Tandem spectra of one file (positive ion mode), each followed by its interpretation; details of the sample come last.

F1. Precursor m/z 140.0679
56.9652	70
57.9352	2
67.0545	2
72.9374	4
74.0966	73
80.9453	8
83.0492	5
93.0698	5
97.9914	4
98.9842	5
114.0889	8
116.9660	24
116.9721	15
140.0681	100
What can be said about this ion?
Ion formula probably C5H11NNaO2+. The call may need more than this one scan. Some main peaks are unassigned, so the spectrum may be mixed. Retention time: 3.8 min.

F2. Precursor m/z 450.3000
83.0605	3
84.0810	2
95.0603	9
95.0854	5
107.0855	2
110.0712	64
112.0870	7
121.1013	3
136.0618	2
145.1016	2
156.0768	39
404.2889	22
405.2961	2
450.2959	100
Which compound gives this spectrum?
Small ions: 156.0768 C6H10N3O2+, 112.0870 C5H10N3+, 110.0712 C5H8N3+, 95.0854 C7H11+, 95.0603 C5H7N2+. No confident formula. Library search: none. Retention time: 3.9 min.

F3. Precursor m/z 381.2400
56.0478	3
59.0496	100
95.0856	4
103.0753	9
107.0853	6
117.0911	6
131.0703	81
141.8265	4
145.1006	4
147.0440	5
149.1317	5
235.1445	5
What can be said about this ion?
Tentative formulas, best first: C18H38O6P+ (86% of fragment height); C23H34NaO3+ (91% of fragment height). If right, neutral C18H37O6P, [M+H]+. Under C18H38O6P+: fragments: 149.1317 C11H17+, 147.0440 C9H7O2+, 131.0703 C6H11O3+, 117.0911 C6H13O2+, 107.0853 C8H11+, 103.0753 C5H11O2+, 59.0496 C3H7O+. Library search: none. Retention time: 3.9 min.

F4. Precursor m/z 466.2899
67.0544	4	C5H7+
81.0700	3	C6H9+
84.0810	3	C5H10N+
93.0702	3	C7H9+
99.0803	3	C6H11O+
104.1402	2
110.0712	32	C5H8N3+
126.0603	2
139.1124	2	C9H15O+
147.1158	3	C11H15+
156.0766	20	C6H10N3O2+
209.8431	3
420.2872	22	C23H38N3O4+ loss of CH2O2
466.2914	100	C24H40N3O6+ precursor
Annotation?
Ion formula probably C24H40N3O6+. Retention time: 3.9 min.

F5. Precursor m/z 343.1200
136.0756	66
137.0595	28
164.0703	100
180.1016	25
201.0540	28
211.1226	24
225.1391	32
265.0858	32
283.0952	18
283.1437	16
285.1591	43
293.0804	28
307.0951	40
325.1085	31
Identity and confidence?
Neutral losses: H2O to 325.1085. Small ions: 136.0756 C8H10NO+. No confident formula. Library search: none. Retention time: 3.9 min.

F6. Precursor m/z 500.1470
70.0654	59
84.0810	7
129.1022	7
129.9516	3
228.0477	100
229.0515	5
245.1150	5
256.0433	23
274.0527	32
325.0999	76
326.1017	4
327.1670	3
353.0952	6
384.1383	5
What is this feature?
Small ions: 129.1022 C6H13N2O+, 84.0810 C5H10N+, 70.0654 C4H8N+. No confident formula. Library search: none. Retention time: 3.9 min.

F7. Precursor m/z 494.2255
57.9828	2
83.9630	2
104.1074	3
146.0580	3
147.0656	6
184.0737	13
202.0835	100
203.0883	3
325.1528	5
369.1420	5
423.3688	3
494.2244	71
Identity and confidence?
Tentative formulas, best first: C25H33N3NaO6+ (85% of fragment height). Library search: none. Retention time: 3.8 min.

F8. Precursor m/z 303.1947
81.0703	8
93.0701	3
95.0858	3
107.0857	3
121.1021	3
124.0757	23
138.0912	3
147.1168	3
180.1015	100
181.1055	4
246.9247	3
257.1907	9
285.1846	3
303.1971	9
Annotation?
Composition C19H27O3+; not identified further. This scan alone may not settle the call. Some main peaks are unassigned, so the spectrum may be mixed. Retention time: 3.9 min.

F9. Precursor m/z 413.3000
72.0809	9	C4H10N+
78.1021	7
83.0855	6	C6H11+
84.0809	8	C5H10N+
91.0538	7	C7H7+
93.0701	6	C7H9+
95.0857	8	C7H11+
104.0708	7	C4H10NO2+
133.1012	6	C10H13+
147.1155	9
334.2373	43	C20H32NO3+ loss of C2H9NO2
352.2491	12	C20H34NO4+ loss of C2H7NO
395.2928	10
413.3025	100	C22H41N2O5+ precursor
What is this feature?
Ion formula probably C22H41N2O5+. This scan alone may not settle the call. Retention time: 3.9 min.

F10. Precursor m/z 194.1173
58.0656	19	C3H8N+
71.9521	9
81.0339	2
81.0700	2
93.0699	2
107.0491	2
111.9683	4
112.9783	4
125.1016	7
130.9888	4
135.0439	62	C8H7O2+ loss of C3H9N
135.1163	2
137.0966	2
194.1173	100	C11H16NO2+ precursor
What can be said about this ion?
C11H16NO2+; most likely C11H16NO2 as [M]+. No structure assigned. Retention time: 3.9 min.
Ranked candidates for C11H16NO2 [M]+: (4-carboxyphenyl)methyl-trimethylazanium, C[N+](C)(C)Cc1ccc(C(=O)O)cc1 0.48; (3-carboxyphenyl)methyl-trimethylazanium, C[N+](C)(C)Cc1cccc(C(=O)O)c1 0.03; other 0.49

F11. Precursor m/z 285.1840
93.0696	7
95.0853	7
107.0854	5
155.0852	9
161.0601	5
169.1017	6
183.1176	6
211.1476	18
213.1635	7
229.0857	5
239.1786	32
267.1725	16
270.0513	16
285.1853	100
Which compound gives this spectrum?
Neutral losses: H2O to 267.1725, CH2O2 to 239.1786. Small ions: 169.1017 C13H13+, 155.0852 C12H11+, 107.0854 C8H11+, 95.0853 C7H11+, 93.0696 C7H9+. No confident formula. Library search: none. Retention time: 3.9 min.

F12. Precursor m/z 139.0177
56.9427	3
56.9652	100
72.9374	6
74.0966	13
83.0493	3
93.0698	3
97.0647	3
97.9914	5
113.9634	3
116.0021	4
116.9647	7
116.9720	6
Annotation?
Likely inorganic or metal-containing ion. Retention time: 3.8 min.

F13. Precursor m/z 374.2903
81.0701	13	C6H9+
88.0757	100	C4H10NO+
95.0854	10	C7H11+
107.0855	14	C8H11+
119.0854	12	C9H11+
121.1011	10	C9H13+
133.1013	13	C10H13+
147.1162	12	C11H15+
211.1490	9
234.0229	9
247.1690	9
260.1863	20	C13H26NO4+
355.2629	28
356.2663	16
Best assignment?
C20H40NO5+; most likely C20H39NO5 as [M+H]+. No structure assigned. This scan alone may not settle the call. Retention time: 4.0 min.

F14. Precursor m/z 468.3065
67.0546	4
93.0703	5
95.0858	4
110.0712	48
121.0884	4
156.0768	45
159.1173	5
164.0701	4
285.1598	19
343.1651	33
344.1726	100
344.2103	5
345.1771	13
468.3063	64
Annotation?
Composition C24H42N3O6+; not identified further. This scan alone may not settle the call. Retention time: 3.8 min.

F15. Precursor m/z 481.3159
83.0493	8	C5H7O+
96.8976	7
109.0645	7	C7H9O+
110.0712	29
126.0217	16
145.1009	11	C11H13+
156.0765	10
159.1169	10	C12H15+
199.1487	9	C15H19+
251.1800	9	C19H23+
269.1899	38
287.2003	100	C19H27O2+
305.2111	56	C19H29O3+
325.1505	10
Which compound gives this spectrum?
C27H45O7+; most likely C27H44O7 as [M+H]+. No structure assigned. Retention time: 3.9 min.

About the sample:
Species: Mus musculus
MS platform: Q Exactive
This injection: method: C18 reverse phase, positive mode, Q Exactive; sleep: ad libitum; latitude and longitude as deposited: 42.06 N, 87.67 W; treatment: BBS (control); material: stool; time: pre sleep deprivation; extract: methanol-water (1:1); strain: C57BL/6N
Project: ONR Primary - Stool
